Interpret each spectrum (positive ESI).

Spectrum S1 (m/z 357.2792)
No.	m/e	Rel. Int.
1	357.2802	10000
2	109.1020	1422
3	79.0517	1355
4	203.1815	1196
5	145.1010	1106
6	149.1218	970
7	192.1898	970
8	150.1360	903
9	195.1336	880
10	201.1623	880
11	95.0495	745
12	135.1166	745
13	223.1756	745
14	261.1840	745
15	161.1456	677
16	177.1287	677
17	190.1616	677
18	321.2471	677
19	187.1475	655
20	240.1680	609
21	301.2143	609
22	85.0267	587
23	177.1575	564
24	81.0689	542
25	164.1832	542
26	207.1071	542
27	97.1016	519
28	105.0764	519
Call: Best ion formula, uncertain: C24H37O2+. Retention time: 3.8 min.

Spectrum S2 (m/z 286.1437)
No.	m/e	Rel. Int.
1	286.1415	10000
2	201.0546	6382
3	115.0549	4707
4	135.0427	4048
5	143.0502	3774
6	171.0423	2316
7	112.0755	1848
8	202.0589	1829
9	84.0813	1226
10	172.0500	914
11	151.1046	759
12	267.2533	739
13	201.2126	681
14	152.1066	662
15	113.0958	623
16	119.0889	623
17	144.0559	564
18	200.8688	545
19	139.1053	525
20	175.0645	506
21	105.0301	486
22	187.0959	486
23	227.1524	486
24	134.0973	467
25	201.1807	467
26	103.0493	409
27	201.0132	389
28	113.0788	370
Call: Ion formula C17H20NO3+; adduct and structure open. This scan alone may not settle the call. Retention time: 3.8 min.

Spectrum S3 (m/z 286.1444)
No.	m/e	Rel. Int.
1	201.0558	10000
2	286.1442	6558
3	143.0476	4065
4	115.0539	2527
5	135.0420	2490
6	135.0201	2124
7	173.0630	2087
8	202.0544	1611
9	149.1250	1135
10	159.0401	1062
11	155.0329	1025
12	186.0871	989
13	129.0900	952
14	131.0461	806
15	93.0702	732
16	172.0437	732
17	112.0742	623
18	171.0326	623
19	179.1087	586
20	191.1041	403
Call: Ion formula C17H20NO3+; adduct and structure open. This scan alone may not settle the call. Retention time: 3.9 min.

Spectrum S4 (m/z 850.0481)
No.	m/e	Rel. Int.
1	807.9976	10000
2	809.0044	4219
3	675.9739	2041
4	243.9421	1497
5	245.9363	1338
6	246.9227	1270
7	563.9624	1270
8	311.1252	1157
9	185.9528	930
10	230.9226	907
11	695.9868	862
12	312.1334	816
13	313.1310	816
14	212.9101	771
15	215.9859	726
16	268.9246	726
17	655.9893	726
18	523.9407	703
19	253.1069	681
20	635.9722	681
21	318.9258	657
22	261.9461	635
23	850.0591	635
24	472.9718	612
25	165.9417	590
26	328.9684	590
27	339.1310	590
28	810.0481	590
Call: Mass differences fit C3H6 to 807.9976. No confident formula. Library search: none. Retention time: 3.9 min.

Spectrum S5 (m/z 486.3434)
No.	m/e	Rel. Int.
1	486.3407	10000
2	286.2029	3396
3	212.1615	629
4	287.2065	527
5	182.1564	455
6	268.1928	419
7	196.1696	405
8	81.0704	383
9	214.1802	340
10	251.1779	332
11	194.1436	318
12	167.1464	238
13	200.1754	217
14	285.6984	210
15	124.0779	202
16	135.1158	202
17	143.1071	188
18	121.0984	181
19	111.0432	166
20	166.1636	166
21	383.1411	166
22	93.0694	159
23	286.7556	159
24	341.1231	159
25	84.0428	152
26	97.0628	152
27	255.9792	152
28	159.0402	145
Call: Fragments with one fitting formula: 143.1071 C8H15O2+, 81.0704 C6H9+. No confident formula. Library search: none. Retention time: 4.1 min.

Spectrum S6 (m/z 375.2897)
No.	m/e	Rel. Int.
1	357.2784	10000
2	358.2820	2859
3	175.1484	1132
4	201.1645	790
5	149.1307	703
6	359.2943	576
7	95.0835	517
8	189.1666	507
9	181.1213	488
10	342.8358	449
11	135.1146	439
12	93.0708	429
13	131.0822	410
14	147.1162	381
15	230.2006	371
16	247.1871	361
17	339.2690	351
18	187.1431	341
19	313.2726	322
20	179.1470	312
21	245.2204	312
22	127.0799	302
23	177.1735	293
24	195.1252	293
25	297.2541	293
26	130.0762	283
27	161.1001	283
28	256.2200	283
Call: C24H39O3+; most likely C24H38O3 as [M+H]+. No structure assigned. Estimated probability 0.76. Retention time: 4.1 min.
Peaks: 93.0708: C7H9+; 175.1484: C13H19+; 181.1213: C11H17O2+; 201.1645: C15H21+; 357.2784: C24H37O2+ loss of H2O

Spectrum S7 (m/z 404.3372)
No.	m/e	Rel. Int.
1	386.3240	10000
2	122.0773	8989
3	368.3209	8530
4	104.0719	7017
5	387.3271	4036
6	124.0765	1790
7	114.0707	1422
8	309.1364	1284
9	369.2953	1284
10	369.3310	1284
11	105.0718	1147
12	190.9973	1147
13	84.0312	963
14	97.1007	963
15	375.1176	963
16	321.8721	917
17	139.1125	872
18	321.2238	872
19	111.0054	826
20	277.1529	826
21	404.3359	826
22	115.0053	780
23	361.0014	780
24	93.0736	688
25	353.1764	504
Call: Fragments with one fitting formula: 139.1125 C9H15O+, 124.0765 C7H10NO+, 97.1007 C7H13+. No confident formula. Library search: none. Retention time: 4.4 min.

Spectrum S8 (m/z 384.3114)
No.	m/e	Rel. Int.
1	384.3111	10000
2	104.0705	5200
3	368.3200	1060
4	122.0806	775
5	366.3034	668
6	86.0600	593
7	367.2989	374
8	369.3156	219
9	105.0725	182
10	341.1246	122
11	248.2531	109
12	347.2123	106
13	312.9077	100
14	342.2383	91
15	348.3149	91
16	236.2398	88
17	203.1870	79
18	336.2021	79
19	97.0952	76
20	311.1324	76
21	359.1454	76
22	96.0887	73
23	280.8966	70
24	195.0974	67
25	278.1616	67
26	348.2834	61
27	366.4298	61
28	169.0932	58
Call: Ion formula C22H42NO4+; adduct and structure open. This scan alone may not settle the call. Estimated probability 0.95. Retention time: 4.6 min.
Peaks: 86.0600: C4H8NO+; 104.0705: C4H10NO2+; 122.0806: C4H12NO3+; 384.3111: C22H42NO4+ precursor

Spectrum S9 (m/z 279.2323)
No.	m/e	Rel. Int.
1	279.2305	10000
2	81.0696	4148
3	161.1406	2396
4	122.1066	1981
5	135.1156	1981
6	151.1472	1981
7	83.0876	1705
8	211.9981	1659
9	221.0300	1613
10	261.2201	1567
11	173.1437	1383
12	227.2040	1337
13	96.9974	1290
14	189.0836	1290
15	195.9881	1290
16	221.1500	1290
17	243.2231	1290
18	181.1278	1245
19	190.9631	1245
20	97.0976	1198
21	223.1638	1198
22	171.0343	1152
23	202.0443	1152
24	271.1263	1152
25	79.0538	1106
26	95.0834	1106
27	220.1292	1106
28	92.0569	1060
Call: Ion formula C18H31O2+; adduct and structure open. Much of the strong signal is not assigned to this ion. Retention time: 4.8 min.

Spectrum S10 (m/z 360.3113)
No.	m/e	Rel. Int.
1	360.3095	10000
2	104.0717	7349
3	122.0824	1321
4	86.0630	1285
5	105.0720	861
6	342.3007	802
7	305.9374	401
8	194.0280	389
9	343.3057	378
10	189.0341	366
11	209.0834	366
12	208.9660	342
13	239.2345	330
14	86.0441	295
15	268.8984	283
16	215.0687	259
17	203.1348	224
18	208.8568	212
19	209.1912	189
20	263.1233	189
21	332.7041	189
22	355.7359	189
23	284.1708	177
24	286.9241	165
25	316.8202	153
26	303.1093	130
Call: Ion formula C20H42NO4+; adduct and structure open. This scan alone may not settle the call. Retention time: 4.8 min.

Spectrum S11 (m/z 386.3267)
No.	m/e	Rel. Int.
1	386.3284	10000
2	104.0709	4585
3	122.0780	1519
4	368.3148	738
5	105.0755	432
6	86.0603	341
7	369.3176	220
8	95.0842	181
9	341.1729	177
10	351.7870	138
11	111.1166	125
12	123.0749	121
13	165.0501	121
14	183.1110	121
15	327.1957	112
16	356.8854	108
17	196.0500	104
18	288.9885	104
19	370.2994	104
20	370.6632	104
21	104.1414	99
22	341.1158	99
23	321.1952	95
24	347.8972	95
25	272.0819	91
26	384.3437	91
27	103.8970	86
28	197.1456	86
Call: Ion formula C22H44NO4+; adduct and structure open. This scan alone may not settle the call. Estimated probability 0.97. Retention time: 5.0 min.
Peaks: 86.0603: C4H8NO+; 104.0709: C4H10NO2+; 368.3148: C22H42NO3+ loss of H2O; 386.3284: C22H44NO4+ precursor

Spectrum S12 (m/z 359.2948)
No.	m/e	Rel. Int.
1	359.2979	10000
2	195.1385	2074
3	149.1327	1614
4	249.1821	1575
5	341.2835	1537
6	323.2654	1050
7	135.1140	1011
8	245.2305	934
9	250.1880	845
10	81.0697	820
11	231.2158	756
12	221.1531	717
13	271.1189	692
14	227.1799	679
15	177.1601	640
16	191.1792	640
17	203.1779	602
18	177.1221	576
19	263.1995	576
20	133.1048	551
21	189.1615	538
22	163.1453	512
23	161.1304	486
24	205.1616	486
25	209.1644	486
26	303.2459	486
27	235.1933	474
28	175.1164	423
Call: Mass differences fit H2O to 341.2835. Fragments with one fitting formula: 149.1327 C11H17+, 81.0697 C6H9+. No confident formula. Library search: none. Retention time: 5.1 min.

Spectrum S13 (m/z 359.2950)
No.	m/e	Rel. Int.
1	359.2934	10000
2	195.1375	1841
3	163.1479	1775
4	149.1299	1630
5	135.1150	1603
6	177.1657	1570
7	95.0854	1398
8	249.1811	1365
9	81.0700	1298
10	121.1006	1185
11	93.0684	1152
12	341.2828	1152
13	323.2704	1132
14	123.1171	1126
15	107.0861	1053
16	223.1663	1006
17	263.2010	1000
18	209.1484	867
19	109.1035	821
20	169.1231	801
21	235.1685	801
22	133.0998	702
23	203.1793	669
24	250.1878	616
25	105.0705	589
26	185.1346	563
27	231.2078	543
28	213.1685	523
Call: Ion formula C24H39O2+; adduct and structure open. Possibly formed in the source. Retention time: 5.2 min.

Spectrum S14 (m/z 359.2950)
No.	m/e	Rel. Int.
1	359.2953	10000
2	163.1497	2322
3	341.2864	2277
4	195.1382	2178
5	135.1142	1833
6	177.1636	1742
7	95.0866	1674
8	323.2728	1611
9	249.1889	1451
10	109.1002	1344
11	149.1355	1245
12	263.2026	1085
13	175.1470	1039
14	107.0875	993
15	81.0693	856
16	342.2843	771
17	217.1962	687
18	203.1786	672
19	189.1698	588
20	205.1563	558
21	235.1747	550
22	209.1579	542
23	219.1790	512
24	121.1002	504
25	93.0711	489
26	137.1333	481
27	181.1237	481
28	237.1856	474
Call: Ion formula C24H39O2+; adduct and structure open. This scan alone may not settle the call. Retention time: 5.2 min.

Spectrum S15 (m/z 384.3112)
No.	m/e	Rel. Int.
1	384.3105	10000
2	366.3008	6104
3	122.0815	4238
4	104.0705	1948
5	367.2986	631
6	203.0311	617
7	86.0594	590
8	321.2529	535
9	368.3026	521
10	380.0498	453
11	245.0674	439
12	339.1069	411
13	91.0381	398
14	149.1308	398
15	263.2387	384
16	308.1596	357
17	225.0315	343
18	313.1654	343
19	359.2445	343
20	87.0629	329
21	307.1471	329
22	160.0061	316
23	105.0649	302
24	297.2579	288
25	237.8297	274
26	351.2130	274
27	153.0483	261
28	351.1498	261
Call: Best ion formula, uncertain: C22H42NO4+. This scan alone may not settle the call. Estimated probability 0.83. Retention time: 5.3 min.
Peaks: 86.0594: C4H8NO+; 91.0381: C3H7O3+; 104.0705: C4H10NO2+; 122.0815: C4H12NO3+; 366.3008: C22H40NO3+ loss of H2O; 384.3105: C22H42NO4+ precursor

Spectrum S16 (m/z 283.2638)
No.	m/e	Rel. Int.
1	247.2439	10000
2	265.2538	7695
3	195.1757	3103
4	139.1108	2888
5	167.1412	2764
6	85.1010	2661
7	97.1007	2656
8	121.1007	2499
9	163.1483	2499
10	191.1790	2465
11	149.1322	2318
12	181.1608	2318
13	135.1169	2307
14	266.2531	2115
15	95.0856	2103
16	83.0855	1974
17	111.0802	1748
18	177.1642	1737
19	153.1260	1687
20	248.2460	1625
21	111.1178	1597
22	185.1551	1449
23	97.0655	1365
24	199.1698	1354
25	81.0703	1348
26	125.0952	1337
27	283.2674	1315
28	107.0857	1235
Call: Ion formula C18H35O2+; adduct and structure open. Estimated probability 1.00. Retention time: 5.4 min.
Peaks: 81.0703: C6H9+; 83.0855: C6H11+; 85.1010: C6H13+; 95.0856: C7H11+; 97.0655: C6H9O+; 97.1007: C7H13+; 107.0857: C8H11+; 111.0802: C7H11O+; 111.1178: C8H15+; 121.1007: C9H13+; 125.0952: C8H13O+; 135.1169: C10H15+; 139.1108: C9H15O+; 149.1322: C11H17+; 199.1698: C12H23O2+ loss of C6H12; 265.2538: C18H33O+ loss of H2O

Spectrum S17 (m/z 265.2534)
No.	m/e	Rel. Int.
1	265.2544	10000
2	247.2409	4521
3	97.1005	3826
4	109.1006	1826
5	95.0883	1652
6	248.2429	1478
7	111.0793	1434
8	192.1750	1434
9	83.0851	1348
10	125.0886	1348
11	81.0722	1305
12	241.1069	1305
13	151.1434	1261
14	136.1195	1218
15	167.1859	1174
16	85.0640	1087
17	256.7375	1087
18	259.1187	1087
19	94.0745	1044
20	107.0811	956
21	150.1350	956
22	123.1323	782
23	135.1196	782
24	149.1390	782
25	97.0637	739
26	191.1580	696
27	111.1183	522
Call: Ion formula C18H33O+; adduct and structure open. Retention time: 5.4 min.

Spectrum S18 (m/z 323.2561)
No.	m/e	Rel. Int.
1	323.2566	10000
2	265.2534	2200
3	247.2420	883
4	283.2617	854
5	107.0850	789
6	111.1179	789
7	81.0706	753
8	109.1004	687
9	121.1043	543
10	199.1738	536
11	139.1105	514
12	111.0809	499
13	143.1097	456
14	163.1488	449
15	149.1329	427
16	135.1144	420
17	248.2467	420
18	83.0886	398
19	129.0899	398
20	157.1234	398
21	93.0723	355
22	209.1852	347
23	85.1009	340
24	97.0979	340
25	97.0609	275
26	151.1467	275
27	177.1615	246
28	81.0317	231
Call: Best ion formula, uncertain: C18H36NaO3+. Estimated probability 0.85. Retention time: 5.4 min.
Peaks: 81.0317: C3H6NaO+; 81.0706: C6H9+; 85.1009: C6H13+; 107.0850: C8H11+; 109.1004: C8H13+; 111.0809: C7H11O+; 129.0899: C7H13O2+; 149.1329: C11H17+; 163.1488: C12H19+; 247.2420: C18H31+ loss of H5NaO3; 265.2534: C18H33O+ loss of H3NaO2; 283.2617: C18H35O2+ loss of HNaO; 323.2566: C18H36NaO3+ precursor

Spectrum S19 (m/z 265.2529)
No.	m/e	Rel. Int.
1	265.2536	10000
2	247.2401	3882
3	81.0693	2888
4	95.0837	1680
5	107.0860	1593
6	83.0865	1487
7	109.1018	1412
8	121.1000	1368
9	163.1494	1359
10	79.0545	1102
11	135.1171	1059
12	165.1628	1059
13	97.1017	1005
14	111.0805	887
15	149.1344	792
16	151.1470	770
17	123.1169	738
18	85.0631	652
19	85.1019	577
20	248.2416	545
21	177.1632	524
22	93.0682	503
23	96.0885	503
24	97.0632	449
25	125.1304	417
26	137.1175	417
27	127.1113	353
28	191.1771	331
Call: Ion formula C18H33O+; adduct and structure open. Estimated probability 1.00. Retention time: 5.5 min.
Peaks: 79.0545: C6H7+; 81.0693: C6H9+; 83.0865: C6H11+; 85.1019: C6H13+; 97.1017: C7H13+; 107.0860: C8H11+; 109.1018: C8H13+; 111.0805: C7H11O+; 121.1000: C9H13+; 123.1169: C9H15+; 127.1113: C8H15O+; 135.1171: C10H15+; 151.1470: C11H19+; 165.1628: C12H21+; 177.1632: C13H21+ loss of C5H12O; 247.2401: C18H31+ loss of H2O; 265.2536: C18H33O+ precursor
